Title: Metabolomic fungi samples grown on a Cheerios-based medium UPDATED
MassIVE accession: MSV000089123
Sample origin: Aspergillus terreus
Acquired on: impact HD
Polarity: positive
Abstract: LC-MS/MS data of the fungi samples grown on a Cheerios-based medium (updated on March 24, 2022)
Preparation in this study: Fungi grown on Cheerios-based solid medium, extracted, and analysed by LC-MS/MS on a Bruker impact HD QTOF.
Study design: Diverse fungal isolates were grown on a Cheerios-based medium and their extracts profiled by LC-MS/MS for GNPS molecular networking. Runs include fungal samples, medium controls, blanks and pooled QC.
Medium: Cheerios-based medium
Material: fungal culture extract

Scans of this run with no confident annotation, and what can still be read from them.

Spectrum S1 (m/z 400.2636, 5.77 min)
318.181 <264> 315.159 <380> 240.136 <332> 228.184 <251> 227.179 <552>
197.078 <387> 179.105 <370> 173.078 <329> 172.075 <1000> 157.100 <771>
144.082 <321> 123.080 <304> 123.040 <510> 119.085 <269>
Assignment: Small ions: 119.085 C9H11+.

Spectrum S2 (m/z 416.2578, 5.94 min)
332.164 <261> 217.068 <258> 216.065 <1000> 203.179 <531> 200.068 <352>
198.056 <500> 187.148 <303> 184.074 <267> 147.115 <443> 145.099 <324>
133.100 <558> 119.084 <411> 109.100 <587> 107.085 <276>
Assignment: Small ions: 109.100 C8H13+, 107.085 C8H11+.

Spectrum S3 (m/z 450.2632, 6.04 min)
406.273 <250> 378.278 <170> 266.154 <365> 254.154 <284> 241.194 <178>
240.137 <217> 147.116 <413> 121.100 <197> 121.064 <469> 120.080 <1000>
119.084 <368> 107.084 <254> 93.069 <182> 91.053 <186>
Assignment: Mass differences fit CO2 to 406.273. Ranked ion formulas (unconfirmed): C28H36NO4+, score 0.57. If right, neutral C28H35NO4, [M+H]+. If C28H36NO4+: main product ions: 406.273 C27H36NO2+, 378.278 C26H36NO+, 266.154 C18H20NO+, 254.154 C17H20NO+, 241.194 C18H25+, 240.137 C16H18NO+, 147.116 C11H15+, 121.100 C9H13+, 121.064 C8H9O+, 120.080 C8H10N+, 119.084 C9H11+, 107.084 C8H11+, 93.069 C7H9+, 91.053 C7H7+.

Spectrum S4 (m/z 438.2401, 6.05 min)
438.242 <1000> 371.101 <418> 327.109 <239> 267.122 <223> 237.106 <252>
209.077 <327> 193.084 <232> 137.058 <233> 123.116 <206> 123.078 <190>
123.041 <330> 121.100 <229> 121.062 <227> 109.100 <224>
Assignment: Tentative composition C30H32NO2+. A better scan would help confirm this. Much of the strong signal is not assigned to this ion.

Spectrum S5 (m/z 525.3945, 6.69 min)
465.375 <156> 406.355 <335> 405.353 <1000>[C30H45+ loss of C4H8O4] 281.227 <250>[C21H29+] 267.210 <130>[C20H27+]
241.195 <138>[C18H25+] 231.210 <125>[C17H27+] 213.163 <134>[C16H21+] 189.163 <127>[C14H21+] 175.147 <436>[C13H19+]
173.132 <137>[C13H17+] 163.147 <183>[C12H19+] 161.132 <248>[C12H17+] 135.116 <128>[C10H15+]
Assignment: Tentative composition C34H53O4+.

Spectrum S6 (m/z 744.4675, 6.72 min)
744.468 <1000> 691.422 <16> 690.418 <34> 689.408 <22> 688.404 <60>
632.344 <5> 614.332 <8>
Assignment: Mass differences fit C4H8 to 688.404. Ranked ion formulas (unconfirmed): C42H66NO10+, score 0.16.

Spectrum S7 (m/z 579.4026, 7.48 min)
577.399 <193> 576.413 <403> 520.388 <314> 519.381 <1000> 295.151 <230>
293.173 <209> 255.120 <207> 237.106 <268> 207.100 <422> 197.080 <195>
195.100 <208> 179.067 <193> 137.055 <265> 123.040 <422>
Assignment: Mass differences fit C2H4O2 to 519.381.
